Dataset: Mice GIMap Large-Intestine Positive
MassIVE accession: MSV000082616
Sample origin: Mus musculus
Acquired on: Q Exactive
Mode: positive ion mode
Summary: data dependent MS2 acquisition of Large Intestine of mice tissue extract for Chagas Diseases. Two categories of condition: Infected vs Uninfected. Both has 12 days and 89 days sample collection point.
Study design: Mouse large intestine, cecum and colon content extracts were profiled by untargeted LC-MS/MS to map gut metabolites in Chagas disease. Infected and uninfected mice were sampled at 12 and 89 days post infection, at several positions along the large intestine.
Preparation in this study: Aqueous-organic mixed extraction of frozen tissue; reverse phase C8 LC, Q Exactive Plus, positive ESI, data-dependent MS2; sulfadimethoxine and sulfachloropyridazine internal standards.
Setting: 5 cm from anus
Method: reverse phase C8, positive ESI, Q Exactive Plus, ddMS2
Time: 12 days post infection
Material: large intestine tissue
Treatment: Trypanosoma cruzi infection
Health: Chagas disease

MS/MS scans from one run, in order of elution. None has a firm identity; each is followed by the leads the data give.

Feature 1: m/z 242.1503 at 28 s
# major
70.065 [C4H8N+] 110.071 [C5H8N3+] 84.081 [C5H10N+] 137.046 129.102 [C6H13N2O+]
# minor
86.096 [C5H12N+] 141.102 [C7H13N2O+] 83.060 [C4H7N2+] 126.066 [C5H8N3O+] 147.113 [C6H15N2O2+ (loss of C5H5NO)] 130.087 [C6H12NO2+] 84.044 [C4H6NO+] 175.119 72.081 [C4H10N+] 116.071 [C5H10NO2+] 76.039 [C2H6NO2+] 169.097 [C8H13N2O2+ (loss of C3H7NO)] 58.065 76.021 60.045 111.074 93.045
Call: Tentative composition C11H20N3O3+. This ion alone may not settle the call. Estimated probability 0.86.

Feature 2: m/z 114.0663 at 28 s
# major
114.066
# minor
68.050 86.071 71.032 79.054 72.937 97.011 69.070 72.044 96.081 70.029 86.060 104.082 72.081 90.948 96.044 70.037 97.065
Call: The ion is C4H8N3O+.

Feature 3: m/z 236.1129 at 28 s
# major
126.055 [C6H8NO2+] 84.044 [C4H6NO+] 138.055 [C7H8NO2+ (loss of C2H10O4)] 144.066 [C6H10NO3+ (loss of C3H8O3)] 70.065 [C4H8N+] 186.076 [C8H12NO4+ (loss of CH6O2)] 204.087 [C8H14NO5+ (loss of CH4O)] 84.081 [C5H10N+] 96.044 [C5H6NO+] 98.060 [C5H8NO+] 60.045 [C2H6NO+] 72.081 [C4H10N+] 129.102
# minor
168.066 [C8H10NO3+ (loss of CH8O3)] 86.096 [C5H12N+] 97.029 [C5H5O2+] 110.071 109.028 [C6H5O2+] 127.039 [C6H7O3+] 147.113 80.050 [C5H6N+] 56.050 [C3H6N+]
Call: Likely Methyl 2-acetamido-2-deoxy-glucopyranoside, COC1OC(CO)C(O)C(O)C1NC(C)=O or a close isomer (C9H17NO6, [M+H]+). Estimated probability 0.82.
Chance of each structure for C9H17NO6 [M+H]+: Methyl 2-acetamido-2-deoxy-glucopyranoside, COC1OC(CO)C(O)C(O)C1NC(C)=O, p=0.29; COC1OC(CO)C(O)C(NC(C)=O)C1O, p=0.04; COC1OC(C(O)CO)C(O)C1NC(C)=O, p=0.03; not listed, p=0.64

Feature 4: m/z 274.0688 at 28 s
# major
70.065 [C4H8N+] 84.081 [C5H10N+] 274.069 [precursor] 72.081 [C4H10N+] 86.096 [C5H12N+] 116.071 [C5H10NO2+] 175.119 84.044 [C4H6NO+] 129.102 121.029 [C7H5O2+] 60.045 [C2H6NO+] 137.046 60.056
# minor
130.086 [C6H12NO2+] 98.060 [C5H8NO+] 56.050 [C3H6N+] 158.093 112.087 138.050 74.060 [C3H8NO+] 85.084 147.113
Call: Tentative composition C9H17KNO6+. This ion alone may not settle the call. Estimated probability 0.66.

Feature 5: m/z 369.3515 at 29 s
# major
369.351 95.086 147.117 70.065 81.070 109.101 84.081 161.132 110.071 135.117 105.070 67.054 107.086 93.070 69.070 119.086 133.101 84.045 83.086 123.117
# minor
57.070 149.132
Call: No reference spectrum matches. Formula: undetermined. Fragments with one fitting formula: 161.132 C12H17+, 149.132 C11H17+, 147.117 C11H15+, 135.117 C10H15+, 133.101 C10H13+, 123.117 C9H15+, 119.086 C9H11+, 110.071 C5H8N3+, 109.101 C8H13+, 107.086 C8H11+, 105.070 C8H9+, 95.086 C7H11+, 93.070 C7H9+, 84.081 C5H10N+, 84.045 C4H6NO+, 83.086 C6H11+, 81.070 C6H9+, 70.065 C4H8N+, 69.070 C5H9+, 67.054 C5H7+, 57.070 C4H9+. Commonly read as 110.071 (histidine immonium), 84.081 (lysine or pipecolate immonium), 84.045 (glutamate or glutamine fragment), though other structures fit.

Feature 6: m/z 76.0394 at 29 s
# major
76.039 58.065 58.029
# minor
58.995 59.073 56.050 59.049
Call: Ion C2H6NO2+, likely [M+H]+ of C2H5NO2; structure open.

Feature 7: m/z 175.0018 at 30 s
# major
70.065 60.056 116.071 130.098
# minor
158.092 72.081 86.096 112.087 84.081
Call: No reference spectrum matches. Formula: undetermined.

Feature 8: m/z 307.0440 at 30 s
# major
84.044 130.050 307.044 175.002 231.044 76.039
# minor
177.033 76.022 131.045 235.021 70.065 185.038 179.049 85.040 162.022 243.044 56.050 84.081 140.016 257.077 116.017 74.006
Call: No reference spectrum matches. Candidate ion formulas, none certain: C8H12N4O7P+, score 0.34. Precursor loses C5H8O4 to 175.002. Fragments with one fitting formula: 130.050 C5H8NO3+, 85.040 C3H5N2O+, 84.044 C4H6NO+, 76.039 C2H6NO2+, 70.065 C4H8N+, 56.050 C3H6N+. Commonly read as 84.044 (glutamate or glutamine fragment), though other structures fit.

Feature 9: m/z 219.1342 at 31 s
# major
86.096 [C5H12N+] 60.045 [C2H6NO+] 132.102 [C6H14NO2+ (loss of C3H5NO2)] 173.129 [C8H17N2O2+ (loss of CH2O2)] 74.060 [C3H8NO+] 72.081 [C4H10N+] 120.081 [C8H10N+ (loss of CH9NO4)] 219.133 [precursor] 85.028 [C4H5O2+]
# minor
70.065 [C4H8N+] 84.081 [C5H10N+] 86.032 201.123 [C9H17N2O3+ (loss of H2O)] 56.050 [C3H6N+] 84.044 [C4H6NO+] 118.086 [C5H12NO2+] 175.119 113.060 [C6H9O2+] 55.055 [C4H7+] 128.107 [C7H14NO+ (loss of C2H5NO3)] 87.055 [C3H7N2O+] 103.054
Call: Ion C9H19N2O4+, likely [M+H]+ of C9H18N2O4; structure open. Estimated probability 0.98.
Chance of each structure for C9H18N2O4 [M+H]+: Serylleucine, CC(C)CC(NC(=O)C(N)CO)C(=O)O, p=0.30; Ser-Ile, CCC(C)C(NC(=O)C(N)CO)C(=O)O, p=0.13; not listed, p=0.57

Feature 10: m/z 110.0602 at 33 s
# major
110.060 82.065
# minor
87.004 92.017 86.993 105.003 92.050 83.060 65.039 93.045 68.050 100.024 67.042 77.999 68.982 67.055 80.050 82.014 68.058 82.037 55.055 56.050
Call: The ion is C6H8NO+.

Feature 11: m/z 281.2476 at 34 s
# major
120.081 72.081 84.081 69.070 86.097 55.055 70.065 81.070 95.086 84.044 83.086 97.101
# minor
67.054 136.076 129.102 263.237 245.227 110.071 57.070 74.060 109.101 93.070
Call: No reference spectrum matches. Formula: undetermined. Precursor loses H2O to 263.237, 2 H2O to 245.227. Fragments with one fitting formula: 109.101 C8H13+, 97.101 C7H13+, 95.086 C7H11+, 93.070 C7H9+, 83.086 C6H11+, 81.070 C6H9+, 74.060 C3H8NO+, 72.081 C4H10N+, 70.065 C4H8N+, 69.070 C5H9+, 67.054 C5H7+, 57.070 C4H9+, 55.055 C4H7+. Commonly read as 70.065 (proline immonium), though other structures fit.

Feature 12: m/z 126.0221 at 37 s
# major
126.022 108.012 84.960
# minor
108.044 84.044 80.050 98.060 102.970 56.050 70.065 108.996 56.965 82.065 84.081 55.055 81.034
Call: Best structure, with high confidence: Taurine, NCCS(=O)(=O)O (C2H7NO3S, [M+H]+).

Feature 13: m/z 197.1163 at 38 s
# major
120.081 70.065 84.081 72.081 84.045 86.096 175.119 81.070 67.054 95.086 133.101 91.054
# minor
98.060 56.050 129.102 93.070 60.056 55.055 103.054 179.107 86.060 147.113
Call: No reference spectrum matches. Formula: undetermined. Precursor loses H2O to 179.107, CH2O2 + H2O to 133.101. Fragments with one fitting formula: 133.101 C10H13+, 129.102 C6H13N2O+, 120.081 C8H10N+, 95.086 C7H11+, 93.070 C7H9+, 91.054 C7H7+, 86.096 C5H12N+, 81.070 C6H9+, 72.081 C4H10N+, 67.054 C5H7+, 55.055 C4H7+. Commonly read as 120.081 (phenylalanine immonium), 91.054 (benzyl or tropylium), 86.096 (leucine or isoleucine immonium), though other structures fit.

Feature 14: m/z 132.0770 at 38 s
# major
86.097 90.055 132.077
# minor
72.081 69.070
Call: The ion is C4H10N3O2+. Much of the strong signal is not assigned to this ion.

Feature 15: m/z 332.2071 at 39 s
# major
86.097 [C5H12N+] 84.081 [C5H10N+] 72.081 [C4H10N+] 314.085 70.065 [C4H8N+] 84.044 [C4H6NO+] 129.102 157.134 116.071 [C5H10NO2+] 60.045 [C2H6NO+] 120.081 [C8H10N+] 110.071
# minor
102.055 [C4H8NO2+] 185.129 74.060 [C3H8NO+] 148.061 [C5H10NO4+] 56.050 [C3H6N+] 147.113 130.086 [C6H12NO2+] 130.106 215.140 57.070 [C4H9+]
Call: Ion C16H30NO6+, likely [M+H]+ of C16H29NO6; structure open. Estimated probability 0.81.
Chance of each structure for C16H29NO6 [M+H]+: 3-hydroxyundecanoyl glutamic acid, CCCCCCCCC(O)CC(=O)NC(CCC(=O)O)C(=O)O (in silico), p=0.16; not listed, p=0.84

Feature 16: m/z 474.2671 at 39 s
# major
474.265 [precursor] 86.096 [C5H12N+] 70.065 [C4H8N+] 72.081 [C4H10N+] 84.081 [C5H10N+] 143.118 [C7H15N2O+] 84.045 [C4H6NO+] 175.119 [C6H15N4O2+] 116.071 [C5H10NO2+] 102.055 [C4H8NO2+] 129.102 [C6H13N2O+]
# minor
158.093 [C6H12N3O2+] 115.086 [C5H11N2O+] 60.056 147.113 [C6H15N2O2+] 130.086 [C6H12NO2+] 288.203 [C12H26N5O3+] 244.092 262.140 [C10H20N3O5+] 120.081 [C8H10N+] 185.164 [C10H21N2O+] 112.087 [C5H10N3+]
Call: Tentative composition C19H36N7O7+. This ion alone may not settle the call. Estimated probability 0.63.

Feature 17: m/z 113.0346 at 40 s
# major
113.035 [precursor] 70.029 [C3H4NO+ (loss of HNCO)] 96.008 [C4H2NO2+ (loss of NH3)]
# minor
69.034 95.024 [C4H3N2O+ (loss of H2O)]
Call: Tentatively Uracil, O=c1cc[nH]c(=O)[nH]1 or a related isomer (C4H4N2O2, [M+H]+). Estimated probability 0.58.
Chance of each structure for C4H4N2O2 [M+H]+: Uracil, O=c1cc[nH]c(=O)[nH]1, p=0.44; not listed, p=0.56

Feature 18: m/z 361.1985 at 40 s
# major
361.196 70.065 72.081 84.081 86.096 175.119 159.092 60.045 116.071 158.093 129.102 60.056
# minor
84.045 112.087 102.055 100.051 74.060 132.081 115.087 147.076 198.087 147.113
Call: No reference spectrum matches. Candidate ion formulas, none certain: C17H25N6O3+, score 0.73. The first would be C17H24N6O3 as [M+H]+. Under C17H25N6O3+: peaks explained: 198.087 C8H12N3O3+, 175.119 C6H15N4O2+, 159.092 C10H11N2+, 158.093 C6H12N3O2+, 147.113 C6H15N2O2+, 147.076 C5H11N2O3+, 132.081 C9H10N+, 129.102 C6H13N2O+, 116.071 C5H10NO2+, 115.087 C5H11N2O+, 112.087 C5H10N3+, 102.055 C4H8NO2+, 100.051 C3H6N3O+, 86.096 C5H12N+, 84.081 C5H10N+, 84.045 C4H6NO+, 74.060 C3H8NO+, 72.081 C4H10N+, 70.065 C4H8N+, 60.045 C2H6NO+.

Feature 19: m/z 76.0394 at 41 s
# major
76.039 [precursor] 58.029 [C2H4NO+ (loss of H2O)] 58.065
# minor
58.995 59.049 59.073
Call: Ion C2H6NO2+, likely [M+H]+ of C2H5NO2; structure open. Estimated probability 0.99.
Chance of each structure for C2H5NO2 [M+H]+: Glycine, NCC(=O)O, p=0.43; 2-hydroxyacetamide, NC(=O)CO, p=0.03; not listed, p=0.54

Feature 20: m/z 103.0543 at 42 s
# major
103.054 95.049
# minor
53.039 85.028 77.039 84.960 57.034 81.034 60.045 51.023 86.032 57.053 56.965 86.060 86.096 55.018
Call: The ion is C8H7+. A better scan would help confirm this.

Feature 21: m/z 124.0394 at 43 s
# major
124.039 [precursor]
# minor
96.044 [C5H6NO+ (loss of CO)] 80.050 [C5H6N+ (loss of CO2)] 81.053 78.034 [C5H4N+ (loss of CH2O2)] 97.048 112.039 68.050 [C4H6N+ (loss of C2O2)]
Call: Likely nicotinic acid, O=C(O)c1cccnc1 or a close isomer (C6H5NO2, [M+H]+). Likely class: Pyridines and derivatives. Estimated probability 0.74.
Chance of each structure for C6H5NO2 [M+H]+: nicotinic acid, O=C(O)c1cccnc1, p=0.38; Isonicotinic acid, O=C(O)c1ccncc1, p=0.07; 1,4-dihydrofuro[3,4-b]pyrrol-6-one, O=C1OCc2cc[nH]c21, p=0.03; not listed, p=0.52

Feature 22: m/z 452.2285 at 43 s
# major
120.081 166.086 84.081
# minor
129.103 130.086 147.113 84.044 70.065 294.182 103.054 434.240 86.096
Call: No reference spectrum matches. Formula: undetermined. Fragments with one fitting formula: 147.113 C6H15N2O2+, 130.086 C6H12NO2+, 129.103 C6H13N2O+, 120.081 C8H10N+, 84.081 C5H10N+, 84.044 C4H6NO+, 70.065 C4H8N+. Commonly read as 120.081 (phenylalanine immonium), 84.081 (lysine or pipecolate immonium), though other structures fit.
